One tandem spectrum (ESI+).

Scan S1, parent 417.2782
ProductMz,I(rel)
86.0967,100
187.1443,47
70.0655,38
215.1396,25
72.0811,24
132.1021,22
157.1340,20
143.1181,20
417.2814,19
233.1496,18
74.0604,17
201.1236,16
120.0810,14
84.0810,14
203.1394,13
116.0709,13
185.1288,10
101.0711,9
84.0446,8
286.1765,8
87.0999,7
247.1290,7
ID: By mass alone: 157.1340 C8H17N2O+, 143.1181 C7H15N2O+, 132.1021 C6H14NO2+, 116.0709 C5H10NO2+, 101.0711 C4H9N2O+, 86.0967 C5H12N+, 84.0810 C5H10N+, 84.0446 C4H6NO+, 74.0604 C3H8NO+, 72.0811 C4H10N+, 70.0655 C4H8N+. Commonly read as 86.0967 (leucine or isoleucine immonium), 70.0655 (proline immonium), though other structures fit. Candidate ion formulas, none certain: C21H41N2O4S+ (97% of fragment height). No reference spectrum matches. It comes off at 2.4 min.

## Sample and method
Sample origin: Mus musculus
Instrument: Q Exactive
Preparation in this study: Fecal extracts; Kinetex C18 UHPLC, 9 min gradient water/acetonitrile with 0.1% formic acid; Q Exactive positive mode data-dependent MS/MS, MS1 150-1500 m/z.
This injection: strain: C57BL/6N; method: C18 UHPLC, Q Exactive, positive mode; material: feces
Dataset: Mouse Sleep Disruption Study and Intervation
